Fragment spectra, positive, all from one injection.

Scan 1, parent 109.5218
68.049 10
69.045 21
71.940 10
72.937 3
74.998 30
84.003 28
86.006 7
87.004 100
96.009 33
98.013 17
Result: Formula: undetermined. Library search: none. The spectrum may be mixed. Elutes at 16.3 min. Collision energy 40.

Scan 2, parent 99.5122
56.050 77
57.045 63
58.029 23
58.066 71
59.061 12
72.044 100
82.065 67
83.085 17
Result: Formula: undetermined. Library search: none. Elutes at 16.4 min. Collision energy 40.

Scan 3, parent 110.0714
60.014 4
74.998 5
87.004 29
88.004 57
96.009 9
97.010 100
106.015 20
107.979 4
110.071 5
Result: C5H8N3+; most likely C5H7N3 as [M+H]+. No structure assigned. Some main peaks are unassigned, so the spectrum may be mixed. The spectrum may be mixed. Elutes at 16.4 min. Collision energy 40.

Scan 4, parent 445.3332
55.018 100 C3H3O+
65.978 5
73.047 6
86.096 4
89.005 8 C3H5OS+
89.922 5
91.057 28 C4H11S+
115.021 5 C5H7OS+
118.865 4
119.016 4 C4H7O2S+
143.016 44 C6H7O2S+
167.056 6
234.154 5
274.878 4
359.029 7
422.216 5
Result: Tentatively methyl 3-(3-octadecoxy-3-oxopropyl)sulfanylpropanoate, CCCCCCCCCCCCCCCCCCOC(=O)CCSCCC(=O)OC or a related isomer (C25H48O4S, [M+H]+). Elutes at 16.4 min. Collision energy 40.
Chance of each structure for C25H48O4S [M+H]+: methyl 3-(3-octadecoxy-3-oxopropyl)sulfanylpropanoate, CCCCCCCCCCCCCCCCCCOC(=O)CCSCCC(=O)OC, p=66%; none of these, p=34%

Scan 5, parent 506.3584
57.070 17 C4H9+
63.050 10
71.073 14
86.097 100 C5H12N+
90.912 9
125.000 38 C2H6O4P+
161.053 10
163.015 22 C5H8O4P+
199.187 10
377.889 10
478.963 11
506.360 82 C26H53NO6P+ (precursor)
Result: Best ion formula, uncertain: C26H53NO6P+. Elutes at 16.4 min. Collision energy 40.

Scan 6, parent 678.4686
60.081 6 C3H10N+
86.096 53 C5H12N+
112.862 3
125.000 39 C2H6O4P+
166.195 3
184.073 100 C5H15NO4P+
224.061 3
487.368 4
505.988 4
526.453 4
635.346 4
643.793 4
Result: C35H69NO9P+; most likely C35H68NO9P as [M+H]+. No structure assigned. Elutes at 16.4 min. Collision energy 40.

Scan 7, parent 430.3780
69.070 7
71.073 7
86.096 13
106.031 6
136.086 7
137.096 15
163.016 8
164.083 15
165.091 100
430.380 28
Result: Formula: undetermined. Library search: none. Elutes at 16.4 min. Collision energy 40.

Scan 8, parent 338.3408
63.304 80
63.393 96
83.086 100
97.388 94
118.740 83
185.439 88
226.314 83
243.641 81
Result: Best ion formula, uncertain: C22H44NO+. A better scan would help confirm this. Some main peaks are unassigned, so the spectrum may be mixed. Elutes at 16.4 min. Collision energy 40.

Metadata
Organism: Canis lupus familiaris
MS platform: Thermo Q Exactive Orbitrap
Sample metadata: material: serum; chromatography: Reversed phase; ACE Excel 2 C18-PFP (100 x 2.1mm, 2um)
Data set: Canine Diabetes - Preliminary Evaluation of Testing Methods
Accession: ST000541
